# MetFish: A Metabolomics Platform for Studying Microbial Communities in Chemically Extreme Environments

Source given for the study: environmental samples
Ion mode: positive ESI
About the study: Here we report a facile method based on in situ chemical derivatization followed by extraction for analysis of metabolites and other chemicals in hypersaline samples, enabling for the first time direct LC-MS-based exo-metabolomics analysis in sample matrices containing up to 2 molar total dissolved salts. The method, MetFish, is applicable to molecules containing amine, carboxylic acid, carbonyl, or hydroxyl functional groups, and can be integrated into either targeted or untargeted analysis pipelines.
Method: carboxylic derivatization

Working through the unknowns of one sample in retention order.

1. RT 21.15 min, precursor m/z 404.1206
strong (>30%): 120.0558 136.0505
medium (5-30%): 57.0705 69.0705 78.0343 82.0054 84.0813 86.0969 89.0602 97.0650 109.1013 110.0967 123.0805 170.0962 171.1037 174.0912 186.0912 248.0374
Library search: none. Formula candidates: C20H19N3NaO5+ (score 0.14, explains 93%). Small ions: 170.0962 C12H12N+, 123.0805 C8H11O+, 120.0558 C6H6N3+, 110.0967 C7H12N+, 109.1013 C8H13+, 97.0650 C6H9O+, 89.0602 C4H9O2+, 86.0969 C5H12N+, 84.0813 C5H10N+, 78.0343 C5H4N+, 69.0705 C5H9+, 57.0705 C4H9+.

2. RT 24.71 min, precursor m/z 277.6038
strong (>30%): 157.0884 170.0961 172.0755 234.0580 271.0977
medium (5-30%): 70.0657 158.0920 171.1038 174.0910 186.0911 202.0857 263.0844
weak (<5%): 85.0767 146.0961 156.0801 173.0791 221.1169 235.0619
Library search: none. No confident formula. Small ions: 70.0657 C4H8N+.

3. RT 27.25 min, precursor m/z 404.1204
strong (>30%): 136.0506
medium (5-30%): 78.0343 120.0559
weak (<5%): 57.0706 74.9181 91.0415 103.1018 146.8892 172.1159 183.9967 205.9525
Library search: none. Formula candidates: C20H19N3NaO5+ (score 0.13, explains 73%). Small ions: 120.0559 C6H6N3+, 78.0343 C5H4N+.

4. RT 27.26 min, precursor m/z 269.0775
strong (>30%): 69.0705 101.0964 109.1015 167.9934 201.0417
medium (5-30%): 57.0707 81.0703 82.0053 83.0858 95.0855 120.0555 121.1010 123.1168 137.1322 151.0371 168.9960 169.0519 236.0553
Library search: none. No confident formula. Small ions: 120.0555 C6H6N3+, 109.1015 C8H13+, 101.0964 C6H13O+, 95.0855 C7H11+, 83.0858 C6H11+, 81.0703 C6H9+, 69.0705 C5H9+.

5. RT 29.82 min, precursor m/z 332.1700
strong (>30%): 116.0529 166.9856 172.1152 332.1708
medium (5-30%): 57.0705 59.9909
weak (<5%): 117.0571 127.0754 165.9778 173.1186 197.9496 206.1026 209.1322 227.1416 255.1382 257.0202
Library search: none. Formula candidates: C16H30NO2S2+ (score 0.76, explains 79%). If right, neutral C16H29NO2S2, [M+H]+. If C16H30NO2S2+: fragments: 172.1152 C9H18NS+, 116.0529 C5H10NS+, 59.9909 CH2NS+, 57.0705 C4H9+.

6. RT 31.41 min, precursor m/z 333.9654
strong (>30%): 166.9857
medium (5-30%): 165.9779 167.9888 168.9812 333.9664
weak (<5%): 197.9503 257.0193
Reads as inorganic or metal-containing ion.

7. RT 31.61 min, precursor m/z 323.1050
strong (>30%): 84.0811 [C5H10N+] 86.0967 [C5H12N+] 172.1152 220.9899
medium (5-30%): 69.0705 [C5H9+] 109.1013 [C8H13+] 116.0532 [C5H10NS+] 121.1015 [C9H13+] 123.1166 [C9H15+] 137.1330 221.9938 257.2246 282.7654 306.0789 [C15H16NO4S+ (NH3 lost)] 323.1038 [C15H19N2O4S+ (precursor)]
weak (<5%): 89.0614 167.0531 [C9H11OS+] 188.9112
Tentative composition C15H19N2O4S+.

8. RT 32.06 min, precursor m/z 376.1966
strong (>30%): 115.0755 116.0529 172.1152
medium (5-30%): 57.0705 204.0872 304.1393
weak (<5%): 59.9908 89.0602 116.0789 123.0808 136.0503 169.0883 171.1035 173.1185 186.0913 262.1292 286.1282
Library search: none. Formula candidates: C18H34NO3S2+ (score 0.11, explains 78%). Small ions: 115.0755 C6H11O2+, 57.0705 C4H9+.

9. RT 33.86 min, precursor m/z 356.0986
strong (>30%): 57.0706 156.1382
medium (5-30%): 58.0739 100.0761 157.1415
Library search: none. Formula candidates: C12H22NO9S+ (score 0.15, explains 78%). Small ions: 100.0761 C5H10NO+, 57.0706 C4H9+.

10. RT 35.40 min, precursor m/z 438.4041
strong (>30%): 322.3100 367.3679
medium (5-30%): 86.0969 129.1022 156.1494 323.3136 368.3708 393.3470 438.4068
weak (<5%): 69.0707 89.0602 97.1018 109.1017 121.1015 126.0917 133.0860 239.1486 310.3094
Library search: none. Formula candidates: C26H52N3O2+ (score 0.22, explains 74%). Small ions: 156.1494 C8H18N3+, 129.1022 C6H13N2O+, 86.0969 C5H12N+.

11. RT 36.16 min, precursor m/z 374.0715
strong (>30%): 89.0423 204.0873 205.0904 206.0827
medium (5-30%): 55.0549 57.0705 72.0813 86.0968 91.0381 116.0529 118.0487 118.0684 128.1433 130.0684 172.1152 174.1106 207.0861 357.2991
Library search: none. No confident formula. Small ions: 128.1433 C8H18N+, 86.0968 C5H12N+, 72.0813 C4H10N+, 57.0705 C4H9+, 55.0549 C4H7+.

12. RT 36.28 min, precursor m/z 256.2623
strong (>30%): 256.2630 [C16H34NO+ (precursor)]
medium (5-30%): 88.0762 [C4H10NO+] 102.0915 [C5H12NO+]
weak (<5%): 57.0705 [C4H9+] 71.0929
[M+H]+ of C16H33NO; a weak lead is Palmitamide, CCCCCCCCCCCCCCCC(N)=O or something close to it.
Candidates for C16H33NO [M+H]+, with the chance of each: Palmitamide, CCCCCCCCCCCCCCCC(N)=O: 0.48; 4-Dodecylmorpholine, CCCCCCCCCCCCN1CCOCC1: 0.35; none of these: 0.17

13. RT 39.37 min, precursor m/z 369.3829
strong (>30%): 324.3255 [C21H42NO+ (C2H7N lost)]
medium (5-30%): 325.3287 369.3835 [C23H49N2O+ (precursor)]
weak (<5%): 86.0968
Likely Stearamidopropyl dimethylamine, CCCCCCCCCCCCCCCCCC(=O)NCCCN(C)C or a close isomer (C23H48N2O, [M+H]+). Likely class: Fatty Acyls.
Candidates for C23H48N2O [M+H]+, with the chance of each: Stearamidopropyl dimethylamine, CCCCCCCCCCCCCCCCCC(=O)NCCCN(C)C: 0.78; N-[3-(dimethylamino)propyl]-16-methylheptadecanamide, CC(C)CCCCCCCCCCCCCCC(=O)NCCCN(C)C: 0.03; none of these: 0.19

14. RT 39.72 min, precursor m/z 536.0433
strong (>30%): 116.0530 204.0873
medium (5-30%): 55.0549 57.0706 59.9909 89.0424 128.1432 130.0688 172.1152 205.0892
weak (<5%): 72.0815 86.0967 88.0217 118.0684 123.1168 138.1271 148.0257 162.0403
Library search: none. No confident formula. Small ions: 128.1432 C8H18N+, 57.0706 C4H9+, 55.0549 C4H7+.

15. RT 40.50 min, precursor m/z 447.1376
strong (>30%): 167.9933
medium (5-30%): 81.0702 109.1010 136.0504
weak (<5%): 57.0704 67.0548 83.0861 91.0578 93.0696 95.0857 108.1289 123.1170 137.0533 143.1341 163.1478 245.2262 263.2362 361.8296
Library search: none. No confident formula. Small ions: 109.1010 C8H13+, 81.0702 C6H9+.

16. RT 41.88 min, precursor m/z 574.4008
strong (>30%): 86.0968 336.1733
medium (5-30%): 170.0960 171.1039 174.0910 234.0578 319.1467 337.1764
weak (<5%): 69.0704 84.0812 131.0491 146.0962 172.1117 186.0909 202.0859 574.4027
C33H56N3O3S+; most likely C33H55N3O3S as [M+H]+. No structure assigned.

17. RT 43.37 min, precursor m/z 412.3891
strong (>30%): 296.2943 [C19H38NO+] 341.3520 [C21H45N2O+ (C3H5NO lost)]
medium (5-30%): 129.1022 [C6H13N2O+] 297.2976
weak (<5%): 86.0968 103.1233 174.1599 342.3555 367.3306
Tentative composition C24H50N3O2+.

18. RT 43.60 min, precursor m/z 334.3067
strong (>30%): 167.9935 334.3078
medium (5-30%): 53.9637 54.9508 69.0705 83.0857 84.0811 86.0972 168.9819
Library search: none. No confident formula. Small ions: 86.0972 C5H12N+, 84.0811 C5H10N+, 83.0857 C6H11+, 69.0705 C5H9+.

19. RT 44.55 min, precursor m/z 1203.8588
strong (>30%): 336.1734
medium (5-30%): 86.0969 [C5H12N+] 170.0960 [C12H12N+] 171.1040 174.0911 [C11H12NO+] 234.0578 [C12H12NO2S+] 319.1470 337.1763 602.4340
weak (<5%): 84.0813 146.0958 172.1118 186.0907 202.0861 603.4358
Tentative composition C70H119N6O6S2+.
Candidates for C35H59N3O3S [2M+H]+, with the chance of each: CCCCCCCCCCCCCCCCCC(=O)NCCCCCNS(=O)(=O)c1cccc2c(N(C)C)cccc12 (in silico): 0.22; none of these: 0.78
